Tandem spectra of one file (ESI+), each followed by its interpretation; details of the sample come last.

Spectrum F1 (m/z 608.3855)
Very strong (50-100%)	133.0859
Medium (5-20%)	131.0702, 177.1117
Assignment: Fragments with one fitting formula: 133.0859 C6H13O3+, 131.0702 C6H11O3+. Possible markers: 133.0859 (polyethylene glycol unit). No formula scored well. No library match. Retention time: 2.4 min.

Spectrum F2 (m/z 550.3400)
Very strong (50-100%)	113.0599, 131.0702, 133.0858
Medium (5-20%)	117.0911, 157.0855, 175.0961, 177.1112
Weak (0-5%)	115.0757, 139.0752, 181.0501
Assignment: Fragments with one fitting formula: 133.0858 C6H13O3+, 131.0702 C6H11O3+, 117.0911 C6H13O2+, 113.0599 C6H9O2+. Possible markers: 133.0858 (polyethylene glycol unit). No formula scored well. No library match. Retention time: 2.6 min.

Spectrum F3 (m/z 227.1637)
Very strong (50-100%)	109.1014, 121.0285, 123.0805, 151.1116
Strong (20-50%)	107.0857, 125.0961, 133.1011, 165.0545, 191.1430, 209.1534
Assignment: Fragments with one fitting formula: 151.1116 C10H15O+, 125.0961 C8H13O+, 123.0805 C8H11O+, 109.1014 C8H13+, 107.0857 C8H11+. No formula scored well. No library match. Retention time: 2.2 min.

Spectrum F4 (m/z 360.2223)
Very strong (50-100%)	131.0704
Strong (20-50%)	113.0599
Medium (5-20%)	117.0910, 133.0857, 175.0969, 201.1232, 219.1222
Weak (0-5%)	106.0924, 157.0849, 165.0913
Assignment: Fragments with one fitting formula: 133.0857 C6H13O3+, 131.0704 C6H11O3+, 117.0910 C6H13O2+, 113.0599 C6H9O2+. No formula scored well. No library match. Retention time: 1.8 min.

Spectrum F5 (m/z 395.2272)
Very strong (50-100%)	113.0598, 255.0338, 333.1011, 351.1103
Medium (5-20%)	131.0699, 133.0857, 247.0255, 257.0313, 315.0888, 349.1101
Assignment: Fragments with one fitting formula: 133.0857 C6H13O3+, 131.0699 C6H11O3+, 113.0598 C6H9O2+. No formula scored well. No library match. Retention time: 2.2 min.

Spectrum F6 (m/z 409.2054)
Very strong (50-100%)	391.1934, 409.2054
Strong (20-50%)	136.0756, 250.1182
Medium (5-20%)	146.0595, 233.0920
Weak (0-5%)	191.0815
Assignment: Fragments with one fitting formula: 136.0756 C8H10NO+. Possible markers: 136.0756 (tyrosine immonium). No formula scored well. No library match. Retention time: 1.8 min.

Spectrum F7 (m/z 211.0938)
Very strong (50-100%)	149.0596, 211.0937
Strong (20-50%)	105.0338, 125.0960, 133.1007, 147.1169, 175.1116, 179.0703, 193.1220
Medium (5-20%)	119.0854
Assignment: Fragments with one fitting formula: 125.0960 C8H13O+. No formula scored well. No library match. Retention time: 2.5 min.

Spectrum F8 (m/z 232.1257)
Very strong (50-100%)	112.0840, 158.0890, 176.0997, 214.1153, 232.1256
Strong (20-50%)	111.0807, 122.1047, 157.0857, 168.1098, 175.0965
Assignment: Composition C11H19O5+; not identified further. The selected precursor is its M+1 isotope peak. Retention time: 2.2 min.

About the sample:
Listed for the study as a whole: Homo sapiens, Felis catus
Acquired on: qExactive
This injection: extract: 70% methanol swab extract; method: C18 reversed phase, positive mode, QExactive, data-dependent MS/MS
Project: Fermentation Festival Samples GNPS
